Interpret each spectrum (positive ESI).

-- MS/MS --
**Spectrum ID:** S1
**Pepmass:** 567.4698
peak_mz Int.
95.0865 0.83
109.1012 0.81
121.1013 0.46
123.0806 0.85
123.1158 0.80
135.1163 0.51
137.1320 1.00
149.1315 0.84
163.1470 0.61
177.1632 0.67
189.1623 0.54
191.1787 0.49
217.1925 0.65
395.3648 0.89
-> Fragments with one fitting formula: 95.0865 C7H11+. RT = 16.8 min

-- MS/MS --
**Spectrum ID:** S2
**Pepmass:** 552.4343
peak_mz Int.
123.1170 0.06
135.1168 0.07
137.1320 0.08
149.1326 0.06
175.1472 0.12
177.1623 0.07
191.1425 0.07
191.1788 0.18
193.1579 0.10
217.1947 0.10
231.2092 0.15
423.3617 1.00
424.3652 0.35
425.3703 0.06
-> No confident match or formula. RT = 16.2 min

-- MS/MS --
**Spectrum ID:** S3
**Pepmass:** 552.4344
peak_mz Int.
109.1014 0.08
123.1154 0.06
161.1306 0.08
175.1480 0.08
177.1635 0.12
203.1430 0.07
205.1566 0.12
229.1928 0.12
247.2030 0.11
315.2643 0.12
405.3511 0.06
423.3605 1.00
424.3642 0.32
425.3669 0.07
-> Formula candidates: C36H58NO3+ (score 0.13, explains 100%). RT = 16.7 min

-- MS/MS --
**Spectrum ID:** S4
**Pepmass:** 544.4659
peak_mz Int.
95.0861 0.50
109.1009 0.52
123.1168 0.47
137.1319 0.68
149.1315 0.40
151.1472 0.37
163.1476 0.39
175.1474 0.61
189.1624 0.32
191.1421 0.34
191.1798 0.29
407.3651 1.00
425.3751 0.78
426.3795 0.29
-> Fragments with one fitting formula: 95.0861 C7H11+. RT = 16.6 min

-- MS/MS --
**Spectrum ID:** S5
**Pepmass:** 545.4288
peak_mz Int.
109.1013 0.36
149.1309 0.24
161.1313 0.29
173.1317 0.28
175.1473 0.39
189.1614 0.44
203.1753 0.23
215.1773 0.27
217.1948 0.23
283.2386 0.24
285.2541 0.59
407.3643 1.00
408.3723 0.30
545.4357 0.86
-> Formula candidates: C33H57N2O4+ (score 0.19, explains 96%). RT = 16.7 min

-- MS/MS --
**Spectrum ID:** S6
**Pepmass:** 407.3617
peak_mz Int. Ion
95.0863 0.14 C7H11+
107.0853 0.14 C8H11+
109.1012 0.25 C8H13+
121.1003 0.16
123.1178 0.20
135.1163 0.16
149.1317 0.17
175.1497 0.14
189.1621 0.28 C14H21+
191.1786 0.19
203.1800 0.15 C15H23+
217.1917 0.14
311.2731 0.13 C23H35+ (loss of C7H12)
407.3653 1.00 precursor
-> Tentative composition C30H47+. This scan alone may not settle the call. Estimated probability 0.84. RT = 16.7 min

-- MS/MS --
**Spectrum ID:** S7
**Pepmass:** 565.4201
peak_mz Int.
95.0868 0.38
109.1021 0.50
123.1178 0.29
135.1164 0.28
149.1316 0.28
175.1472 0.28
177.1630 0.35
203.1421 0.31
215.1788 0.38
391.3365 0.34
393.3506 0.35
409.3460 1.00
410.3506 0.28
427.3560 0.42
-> Fragments with one fitting formula: 109.1021 C8H13+, 95.0868 C7H11+. Formula candidates: C30H62O7P+ (score 0.25, explains 100%); C32H57N2O6+ (score 0.18, explains 100%). RT = 15.8 min

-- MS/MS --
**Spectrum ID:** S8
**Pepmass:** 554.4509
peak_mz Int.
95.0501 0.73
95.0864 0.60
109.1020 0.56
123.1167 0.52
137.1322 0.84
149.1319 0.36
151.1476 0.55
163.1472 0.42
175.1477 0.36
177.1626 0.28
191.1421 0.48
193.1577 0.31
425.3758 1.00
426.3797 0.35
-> Fragments with one fitting formula: 109.1020 C8H13+, 95.0864 C7H11+. Formula candidates: C31H60N3O5+ (score 0.09, explains 100%); C36H60NO3+ (score 0.08, explains 100%). RT = 16.3 min

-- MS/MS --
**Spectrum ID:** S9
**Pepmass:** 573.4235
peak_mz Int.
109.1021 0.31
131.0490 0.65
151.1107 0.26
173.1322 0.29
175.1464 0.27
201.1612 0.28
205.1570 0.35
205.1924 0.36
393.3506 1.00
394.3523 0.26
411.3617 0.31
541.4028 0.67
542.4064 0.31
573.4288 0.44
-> Fragments with one fitting formula: 109.1021 C8H13+. Formula candidates: C34H57N2O5+ (score 0.09, explains 96%). RT = 16.6 min

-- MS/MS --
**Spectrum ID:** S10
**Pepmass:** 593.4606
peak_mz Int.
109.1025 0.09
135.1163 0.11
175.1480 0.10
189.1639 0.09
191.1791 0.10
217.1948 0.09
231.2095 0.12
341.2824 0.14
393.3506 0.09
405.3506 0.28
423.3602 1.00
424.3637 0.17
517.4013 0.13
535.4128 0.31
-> Fragments with one fitting formula: 109.1025 C8H13+. Formula candidates: C39H61O4+ (score 0.14, explains 94%). RT = 16.2 min

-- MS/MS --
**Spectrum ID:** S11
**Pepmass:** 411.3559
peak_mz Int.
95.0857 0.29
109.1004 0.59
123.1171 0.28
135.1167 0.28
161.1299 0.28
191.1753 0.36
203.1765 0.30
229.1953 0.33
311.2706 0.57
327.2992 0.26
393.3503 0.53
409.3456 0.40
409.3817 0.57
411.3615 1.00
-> Not annotated. RT = 16.1 min

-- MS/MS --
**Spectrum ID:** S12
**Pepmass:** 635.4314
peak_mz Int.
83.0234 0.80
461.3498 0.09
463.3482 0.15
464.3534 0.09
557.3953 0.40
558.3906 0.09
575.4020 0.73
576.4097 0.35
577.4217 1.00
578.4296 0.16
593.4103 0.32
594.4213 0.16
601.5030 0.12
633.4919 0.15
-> Fragments with one fitting formula: 83.0234 C3H3N2O+. RT = 16.2 min

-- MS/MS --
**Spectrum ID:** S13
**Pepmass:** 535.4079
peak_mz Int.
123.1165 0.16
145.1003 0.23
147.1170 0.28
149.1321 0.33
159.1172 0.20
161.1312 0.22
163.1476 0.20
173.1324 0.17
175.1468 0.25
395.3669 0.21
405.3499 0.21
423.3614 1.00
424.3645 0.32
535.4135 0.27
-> Formula candidates: C31H55N2O5+ (score 0.13, explains 100%). RT = 16.1 min

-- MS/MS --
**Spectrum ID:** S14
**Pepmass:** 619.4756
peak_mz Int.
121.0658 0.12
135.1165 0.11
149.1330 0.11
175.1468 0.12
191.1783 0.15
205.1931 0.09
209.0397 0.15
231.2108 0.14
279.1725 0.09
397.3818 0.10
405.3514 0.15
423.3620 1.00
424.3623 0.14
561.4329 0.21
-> Unassigned. RT = 16.6 min

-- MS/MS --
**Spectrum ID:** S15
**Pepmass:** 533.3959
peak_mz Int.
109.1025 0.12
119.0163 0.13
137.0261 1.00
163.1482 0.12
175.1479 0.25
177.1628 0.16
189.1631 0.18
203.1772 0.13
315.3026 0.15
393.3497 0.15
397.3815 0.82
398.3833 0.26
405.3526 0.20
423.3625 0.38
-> Fragments with one fitting formula: 109.1025 C8H13+. Formula candidates: C28H57N2O5S+ (score 0.10, explains 100%). RT = 16.4 min

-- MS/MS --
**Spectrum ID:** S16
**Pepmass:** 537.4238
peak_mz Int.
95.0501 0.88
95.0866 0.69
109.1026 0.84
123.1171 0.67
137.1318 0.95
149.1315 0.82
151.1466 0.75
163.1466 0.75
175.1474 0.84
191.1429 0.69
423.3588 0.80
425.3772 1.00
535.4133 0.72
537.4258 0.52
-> Fragments with one fitting formula: 109.1026 C8H13+, 95.0866 C7H11+. Formula candidates: C31H57N2O5+ (score 0.17, explains 100%). RT = 16.3 min

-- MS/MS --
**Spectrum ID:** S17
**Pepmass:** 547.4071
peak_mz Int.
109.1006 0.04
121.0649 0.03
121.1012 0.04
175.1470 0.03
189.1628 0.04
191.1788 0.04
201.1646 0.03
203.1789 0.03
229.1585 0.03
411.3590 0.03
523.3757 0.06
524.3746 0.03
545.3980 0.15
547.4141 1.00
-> No confident match or formula. RT = 16.0 min

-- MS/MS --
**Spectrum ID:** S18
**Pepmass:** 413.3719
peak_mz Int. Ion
95.0867 0.14 C7H11+
109.1024 0.28 C8H13+
121.1020 0.17
123.1186 0.14
135.1166 0.20
149.1321 0.45
163.1470 0.18
177.1631 0.47 C13H21+
191.1788 0.29
203.1779 0.15 C15H23+
205.1944 0.32 C15H25+
395.3644 0.24 C29H47+ (loss of H2O)
411.3638 0.17
413.3769 1.00 precursor
-> Likely formula C29H48O ([M+H]+, ion C29H49O+). Estimated probability 0.89. RT = 15.8 min

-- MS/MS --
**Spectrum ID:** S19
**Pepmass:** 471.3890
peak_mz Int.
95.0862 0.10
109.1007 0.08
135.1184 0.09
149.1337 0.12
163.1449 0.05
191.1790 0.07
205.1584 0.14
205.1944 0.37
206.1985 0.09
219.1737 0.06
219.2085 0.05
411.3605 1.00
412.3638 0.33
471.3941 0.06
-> Fragments with one fitting formula: 95.0862 C7H11+. RT = 16.3 min

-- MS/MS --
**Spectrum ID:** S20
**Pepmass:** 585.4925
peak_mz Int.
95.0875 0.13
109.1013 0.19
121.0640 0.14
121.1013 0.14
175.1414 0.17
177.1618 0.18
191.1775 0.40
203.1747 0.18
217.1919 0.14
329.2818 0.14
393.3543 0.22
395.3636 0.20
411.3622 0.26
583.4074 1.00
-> No confident match or formula. RT = 16.6 min

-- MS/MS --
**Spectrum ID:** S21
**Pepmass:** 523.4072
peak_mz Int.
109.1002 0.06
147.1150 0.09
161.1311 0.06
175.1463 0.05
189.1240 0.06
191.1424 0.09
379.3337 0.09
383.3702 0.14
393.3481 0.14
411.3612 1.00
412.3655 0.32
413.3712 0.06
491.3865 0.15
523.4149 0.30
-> Formula candidates: C30H55N2O5+ (score 0.10, explains 100%). RT = 16.1 min

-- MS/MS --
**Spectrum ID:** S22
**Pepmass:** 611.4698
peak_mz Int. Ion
95.0880 0.42
147.1148 0.68 C11H15+
149.1338 0.78
175.1493 0.83
177.1600 0.52
191.1777 0.73
203.1795 0.42 C15H23+
205.1950 0.56 C15H25+
217.1956 0.53 C16H25+
393.3509 0.47 C29H45+
409.3850 0.87 C30H49+
410.3716 0.43
411.3540 0.49
423.3604 1.00 C30H47O+
-> Tentative composition C39H63O5+. This ion alone may not settle the call. Estimated probability 0.70. RT = 16.1 min

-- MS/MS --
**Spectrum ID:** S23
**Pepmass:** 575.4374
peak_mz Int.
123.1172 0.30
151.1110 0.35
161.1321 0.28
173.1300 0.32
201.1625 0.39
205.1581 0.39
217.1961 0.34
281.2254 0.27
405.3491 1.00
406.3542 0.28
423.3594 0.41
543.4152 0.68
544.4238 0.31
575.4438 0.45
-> Mass differences fit CH4O to 543.4152. Formula candidates: C34H59N2O5+ (score 0.09, explains 96%). RT = 16.2 min

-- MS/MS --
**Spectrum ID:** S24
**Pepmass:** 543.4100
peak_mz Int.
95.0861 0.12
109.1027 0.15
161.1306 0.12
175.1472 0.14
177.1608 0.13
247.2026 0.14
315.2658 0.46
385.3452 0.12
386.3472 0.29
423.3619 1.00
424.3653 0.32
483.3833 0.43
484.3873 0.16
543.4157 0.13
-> Fragments with one fitting formula: 109.1027 C8H13+, 95.0861 C7H11+. RT = 16.0 min

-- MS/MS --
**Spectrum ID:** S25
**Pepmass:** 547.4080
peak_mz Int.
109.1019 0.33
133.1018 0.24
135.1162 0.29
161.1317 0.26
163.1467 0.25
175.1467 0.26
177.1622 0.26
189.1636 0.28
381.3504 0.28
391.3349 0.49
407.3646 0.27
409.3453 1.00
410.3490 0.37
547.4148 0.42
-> Fragments with one fitting formula: 109.1019 C8H13+. Formula candidates: C30H60O6P+ (score 0.15, explains 100%); C32H55N2O5+ (score 0.11, explains 100%). RT = 16.5 min

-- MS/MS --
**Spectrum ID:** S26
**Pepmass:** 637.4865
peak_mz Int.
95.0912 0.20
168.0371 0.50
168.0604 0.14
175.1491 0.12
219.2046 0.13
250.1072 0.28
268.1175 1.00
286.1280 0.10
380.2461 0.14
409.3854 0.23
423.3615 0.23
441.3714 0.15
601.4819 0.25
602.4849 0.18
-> Unknown. RT = 16.6 min

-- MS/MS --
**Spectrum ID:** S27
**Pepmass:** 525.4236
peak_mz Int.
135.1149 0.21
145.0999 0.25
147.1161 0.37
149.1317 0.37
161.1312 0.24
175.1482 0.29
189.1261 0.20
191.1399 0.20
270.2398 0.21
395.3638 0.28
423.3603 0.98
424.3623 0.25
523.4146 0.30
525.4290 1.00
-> Formula candidates: C30H57N2O5+ (score 0.43, explains 96%). RT = 16.5 min

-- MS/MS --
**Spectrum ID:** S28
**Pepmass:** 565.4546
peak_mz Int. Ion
93.0713 0.71 C7H9+
95.0863 0.94 C7H11+
109.1010 0.91 C8H13+
121.0640 0.56 C8H9O+
121.1013 0.58
123.1179 0.82
135.1180 0.63
137.1323 1.00 C10H17+
149.1319 0.86
163.1483 0.69
177.1622 0.72 C13H21+
191.1802 0.55
205.1944 0.49 C15H25+
217.1928 0.56 C16H25+
-> Likely formula C38H60O3 ([M+H]+, ion C38H61O3+). This scan alone may not settle the call. Estimated probability 0.76. RT = 16.0 min

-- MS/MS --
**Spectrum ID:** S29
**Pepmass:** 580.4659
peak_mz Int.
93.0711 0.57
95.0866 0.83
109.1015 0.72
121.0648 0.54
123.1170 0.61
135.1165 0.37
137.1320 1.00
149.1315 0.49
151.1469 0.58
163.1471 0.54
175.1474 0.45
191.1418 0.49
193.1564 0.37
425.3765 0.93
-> Fragments with one fitting formula: 109.1015 C8H13+, 95.0866 C7H11+, 93.0711 C7H9+. RT = 16.7 min

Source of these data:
Source given for the study: eudicotyledons
Acquired on: Maxis II q-TOF
Study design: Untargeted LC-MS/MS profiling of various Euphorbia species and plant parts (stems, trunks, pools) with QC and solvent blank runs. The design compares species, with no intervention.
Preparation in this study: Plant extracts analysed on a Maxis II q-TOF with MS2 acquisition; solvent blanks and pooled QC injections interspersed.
Study: Various plant parts
Accession: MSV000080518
